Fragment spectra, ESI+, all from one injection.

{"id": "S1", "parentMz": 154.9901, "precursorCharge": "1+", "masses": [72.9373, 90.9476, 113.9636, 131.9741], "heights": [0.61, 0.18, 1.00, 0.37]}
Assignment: Likely inorganic or metal-containing ion. Retention time: 522 s.

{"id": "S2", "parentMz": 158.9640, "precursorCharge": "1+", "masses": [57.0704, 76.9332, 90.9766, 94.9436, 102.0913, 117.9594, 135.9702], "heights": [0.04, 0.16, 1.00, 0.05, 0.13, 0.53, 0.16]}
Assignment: Likely inorganic or metal-containing ion. Retention time: 524 s.

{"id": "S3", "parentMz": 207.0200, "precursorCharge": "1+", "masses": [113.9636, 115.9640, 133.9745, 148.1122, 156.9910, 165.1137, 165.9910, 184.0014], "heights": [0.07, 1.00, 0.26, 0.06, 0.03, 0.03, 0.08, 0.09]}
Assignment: Likely inorganic or metal-containing ion. A better scan would help confirm this. Retention time: 524 s.

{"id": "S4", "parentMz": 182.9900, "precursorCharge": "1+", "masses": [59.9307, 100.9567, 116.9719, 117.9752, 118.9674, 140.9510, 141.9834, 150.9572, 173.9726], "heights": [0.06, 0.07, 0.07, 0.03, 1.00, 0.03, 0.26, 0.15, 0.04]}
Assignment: Likely inorganic or metal-containing ion. Retention time: 525 s.

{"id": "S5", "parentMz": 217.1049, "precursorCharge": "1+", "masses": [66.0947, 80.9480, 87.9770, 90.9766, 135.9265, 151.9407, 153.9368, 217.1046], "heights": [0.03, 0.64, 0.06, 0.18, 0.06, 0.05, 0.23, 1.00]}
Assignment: Likely inorganic or metal-containing ion. Retention time: 525 s.

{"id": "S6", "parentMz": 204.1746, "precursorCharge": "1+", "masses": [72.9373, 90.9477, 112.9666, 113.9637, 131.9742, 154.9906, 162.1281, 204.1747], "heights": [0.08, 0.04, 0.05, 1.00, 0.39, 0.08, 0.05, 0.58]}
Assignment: Best ion formula, uncertain: C14H22N+. This spectrum alone may not be enough to confirm it. Some main peaks are unassigned, so the spectrum may be mixed. Retention time: 526 s.

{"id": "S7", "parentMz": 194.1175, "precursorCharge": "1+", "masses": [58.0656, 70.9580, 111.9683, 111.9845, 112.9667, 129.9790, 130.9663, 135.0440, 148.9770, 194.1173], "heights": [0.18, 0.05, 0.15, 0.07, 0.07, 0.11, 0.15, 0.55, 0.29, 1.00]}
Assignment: Likely formula C11H16NO2 ([M]+, ion C11H16NO2+). Retention time: 526 s.

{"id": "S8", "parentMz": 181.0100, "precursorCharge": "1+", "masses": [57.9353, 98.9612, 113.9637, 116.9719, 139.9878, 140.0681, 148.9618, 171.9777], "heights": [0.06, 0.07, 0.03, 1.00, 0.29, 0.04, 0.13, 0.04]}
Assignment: Likely inorganic or metal-containing ion. Retention time: 527 s.

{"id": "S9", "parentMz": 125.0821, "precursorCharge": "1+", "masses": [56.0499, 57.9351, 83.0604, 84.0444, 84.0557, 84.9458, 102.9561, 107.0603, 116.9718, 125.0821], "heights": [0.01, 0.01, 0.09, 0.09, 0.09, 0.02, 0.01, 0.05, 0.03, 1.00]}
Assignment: Best ion formula, uncertain: C5H9N4+. Retention time: 528 s.

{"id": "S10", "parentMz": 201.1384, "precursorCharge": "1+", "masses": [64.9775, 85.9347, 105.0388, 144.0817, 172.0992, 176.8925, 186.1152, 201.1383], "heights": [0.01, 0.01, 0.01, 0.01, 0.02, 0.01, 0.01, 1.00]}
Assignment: Likely formula C13H16N2 ([M+H]+, ion C13H17N2+). Retention time: 530 s.
Peak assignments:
- m/z 144.0817 C10H10N+ loss of C3H7N
- m/z 172.0992 C11H12N2+•
- m/z 186.1152 C12H14N2+•
- m/z 201.1383 precursor
Possible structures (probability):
- 5-MeO-DMT, COc1ccc2[nH]cc(CCN(C)C)c2c1 as [M+H-H2O]+: 0.06
- 3-ethyl-1,6,8-trimethyl-2,7-naphthyridine, CCc1cc2cc(C)nc(C)c2c(C)n1 as [M+H]+: 0.05
- CCN(C)CC(O)c1c[nH]c2ccccc12 as [M+H-H2O]+ (in silico): 0.03
- something else: 0.86

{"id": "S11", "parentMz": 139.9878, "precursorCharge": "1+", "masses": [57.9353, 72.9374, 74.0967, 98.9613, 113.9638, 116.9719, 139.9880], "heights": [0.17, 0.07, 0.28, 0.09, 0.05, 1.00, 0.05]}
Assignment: Likely inorganic or metal-containing ion. Retention time: 531 s.

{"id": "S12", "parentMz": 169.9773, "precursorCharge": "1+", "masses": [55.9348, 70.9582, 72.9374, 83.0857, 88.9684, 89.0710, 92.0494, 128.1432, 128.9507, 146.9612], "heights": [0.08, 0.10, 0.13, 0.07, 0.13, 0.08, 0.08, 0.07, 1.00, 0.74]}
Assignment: Likely inorganic or metal-containing ion. Retention time: 531 s.

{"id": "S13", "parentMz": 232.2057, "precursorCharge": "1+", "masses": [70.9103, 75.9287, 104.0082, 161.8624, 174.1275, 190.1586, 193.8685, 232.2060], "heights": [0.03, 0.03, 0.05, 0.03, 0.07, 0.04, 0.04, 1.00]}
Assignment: The ion is C16H26N+. Retention time: 532 s.

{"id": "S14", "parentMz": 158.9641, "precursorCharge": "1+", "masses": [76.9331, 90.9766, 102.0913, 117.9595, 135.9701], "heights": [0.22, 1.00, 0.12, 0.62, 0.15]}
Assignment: Likely inorganic or metal-containing ion. Retention time: 534 s.

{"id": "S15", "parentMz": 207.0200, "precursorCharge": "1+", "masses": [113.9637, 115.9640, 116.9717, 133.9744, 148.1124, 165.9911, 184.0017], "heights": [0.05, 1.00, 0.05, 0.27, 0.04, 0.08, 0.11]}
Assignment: Likely inorganic or metal-containing ion. A better scan would help confirm this. Retention time: 535 s.

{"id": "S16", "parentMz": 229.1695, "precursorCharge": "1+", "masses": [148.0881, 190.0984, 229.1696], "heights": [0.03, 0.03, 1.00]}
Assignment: Best ion formula, uncertain: C15H21N2+. A better scan would help confirm this. Retention time: 535 s.

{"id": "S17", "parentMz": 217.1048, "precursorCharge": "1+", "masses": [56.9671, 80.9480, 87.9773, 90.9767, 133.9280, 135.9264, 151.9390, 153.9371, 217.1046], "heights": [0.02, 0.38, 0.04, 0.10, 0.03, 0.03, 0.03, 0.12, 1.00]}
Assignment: Likely inorganic or metal-containing ion. Retention time: 536 s.

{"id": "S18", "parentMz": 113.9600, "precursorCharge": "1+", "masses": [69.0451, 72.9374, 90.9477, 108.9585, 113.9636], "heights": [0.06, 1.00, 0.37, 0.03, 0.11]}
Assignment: Likely inorganic or metal-containing ion. Retention time: 538 s.

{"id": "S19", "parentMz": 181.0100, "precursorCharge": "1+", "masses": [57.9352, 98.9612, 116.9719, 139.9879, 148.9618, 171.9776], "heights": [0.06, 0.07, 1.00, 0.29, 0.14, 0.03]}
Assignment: Likely inorganic or metal-containing ion. Retention time: 538 s.

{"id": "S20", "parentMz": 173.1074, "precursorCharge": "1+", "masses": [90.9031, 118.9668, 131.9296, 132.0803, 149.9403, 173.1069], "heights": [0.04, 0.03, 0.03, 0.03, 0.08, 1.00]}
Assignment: Likely inorganic or metal-containing ion. Retention time: 539 s.

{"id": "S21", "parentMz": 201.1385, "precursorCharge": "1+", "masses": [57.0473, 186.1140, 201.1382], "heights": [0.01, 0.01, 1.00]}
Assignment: The ion is C13H17N2+. A better scan would help confirm this. Retention time: 541 s.

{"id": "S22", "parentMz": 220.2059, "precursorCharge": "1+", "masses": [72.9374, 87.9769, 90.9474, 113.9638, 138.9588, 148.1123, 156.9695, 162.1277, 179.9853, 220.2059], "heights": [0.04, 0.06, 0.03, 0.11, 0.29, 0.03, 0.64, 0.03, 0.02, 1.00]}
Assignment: Likely inorganic or metal-containing ion. Retention time: 541 s.

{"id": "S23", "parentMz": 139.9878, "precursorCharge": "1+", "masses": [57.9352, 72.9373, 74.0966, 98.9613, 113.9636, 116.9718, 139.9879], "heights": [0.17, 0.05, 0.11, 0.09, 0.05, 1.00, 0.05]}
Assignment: Likely inorganic or metal-containing ion. A better scan would help confirm this. Retention time: 542 s.

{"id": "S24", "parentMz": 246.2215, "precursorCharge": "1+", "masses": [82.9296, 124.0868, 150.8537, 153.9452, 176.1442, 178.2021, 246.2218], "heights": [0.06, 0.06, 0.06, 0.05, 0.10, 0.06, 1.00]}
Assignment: Likely formula C17H27N ([M+H]+, ion C17H28N+). Retention time: 543 s.

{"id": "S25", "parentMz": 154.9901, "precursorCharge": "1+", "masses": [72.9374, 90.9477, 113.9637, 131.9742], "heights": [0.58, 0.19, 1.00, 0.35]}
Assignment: Likely inorganic or metal-containing ion. Retention time: 544 s.

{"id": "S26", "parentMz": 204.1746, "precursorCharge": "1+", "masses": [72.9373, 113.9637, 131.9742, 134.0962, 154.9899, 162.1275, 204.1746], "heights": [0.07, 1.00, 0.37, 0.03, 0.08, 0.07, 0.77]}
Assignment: Best ion formula, uncertain: C14H22N+. This spectrum alone may not be enough to confirm it. Some main peaks are unassigned, so the spectrum may be mixed. Retention time: 546 s.

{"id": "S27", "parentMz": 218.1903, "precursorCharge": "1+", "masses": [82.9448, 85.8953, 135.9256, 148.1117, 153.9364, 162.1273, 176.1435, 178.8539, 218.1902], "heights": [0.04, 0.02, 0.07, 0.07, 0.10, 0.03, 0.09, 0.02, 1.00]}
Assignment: Best ion formula, uncertain: C15H24N+. Retention time: 549 s.

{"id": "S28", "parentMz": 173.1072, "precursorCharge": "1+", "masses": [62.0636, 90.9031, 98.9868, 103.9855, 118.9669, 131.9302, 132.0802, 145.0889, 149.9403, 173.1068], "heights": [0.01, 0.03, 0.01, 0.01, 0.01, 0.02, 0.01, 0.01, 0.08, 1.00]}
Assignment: Likely inorganic or metal-containing ion. Retention time: 550 s.

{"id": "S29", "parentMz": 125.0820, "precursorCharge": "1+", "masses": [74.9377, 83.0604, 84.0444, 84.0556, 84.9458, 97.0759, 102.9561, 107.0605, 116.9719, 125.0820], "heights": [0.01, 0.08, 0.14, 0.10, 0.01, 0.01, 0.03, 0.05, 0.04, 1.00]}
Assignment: Best ion formula, uncertain: C5H9N4+. Retention time: 552 s.

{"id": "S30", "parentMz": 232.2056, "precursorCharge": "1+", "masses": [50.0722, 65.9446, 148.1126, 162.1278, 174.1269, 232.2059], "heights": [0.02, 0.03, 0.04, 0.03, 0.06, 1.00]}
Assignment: Likely formula C16H25N ([M+H]+, ion C16H26N+). Retention time: 553 s.
Peak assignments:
- m/z 148.1126 C10H14N+ loss of C6H12
- m/z 162.1278 C11H16N+ loss of C5H10
- m/z 174.1269 C12H16N+ loss of C4H10
- m/z 232.2059 precursor
Possible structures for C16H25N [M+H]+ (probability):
- N-[2,6-di(propan-2-yl)phenyl]-2-methylpropan-1-imine, CC(C)C=Nc1c(C(C)C)cccc1C(C)C: 0.12
- CC1=CC2C(C(C)C)CCC(C)(C#N)C2CC1: 0.05
- something else: 0.83

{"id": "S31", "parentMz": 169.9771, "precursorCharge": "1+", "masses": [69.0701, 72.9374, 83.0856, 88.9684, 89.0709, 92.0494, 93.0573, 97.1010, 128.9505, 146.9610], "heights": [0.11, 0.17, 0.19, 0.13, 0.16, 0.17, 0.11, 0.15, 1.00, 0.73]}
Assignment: Likely inorganic or metal-containing ion. Retention time: 554 s.

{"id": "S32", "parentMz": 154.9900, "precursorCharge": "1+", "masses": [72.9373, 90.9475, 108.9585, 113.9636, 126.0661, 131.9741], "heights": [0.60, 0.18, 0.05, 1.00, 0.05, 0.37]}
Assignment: Likely inorganic or metal-containing ion. Retention time: 554 s.

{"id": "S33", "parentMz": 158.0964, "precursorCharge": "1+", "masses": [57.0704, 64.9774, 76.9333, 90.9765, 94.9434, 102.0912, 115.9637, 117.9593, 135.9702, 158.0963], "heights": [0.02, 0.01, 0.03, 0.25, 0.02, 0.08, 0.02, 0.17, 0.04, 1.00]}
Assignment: Likely inorganic or metal-containing ion. A better scan would help confirm this. Retention time: 554 s.

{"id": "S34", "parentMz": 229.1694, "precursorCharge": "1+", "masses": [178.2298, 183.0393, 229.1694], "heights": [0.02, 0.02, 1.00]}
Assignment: Best ion formula, uncertain: C15H21N2+. This ion alone may not settle the call. Retention time: 556 s.

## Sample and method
Species: Rattus norvegicus
MS platform: Q Exactive
Extract: 50% MeOH
Method: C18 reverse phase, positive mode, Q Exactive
Setting: site MI
Material: cecum
Study: CMI - SEED - Cecum Metabolomics
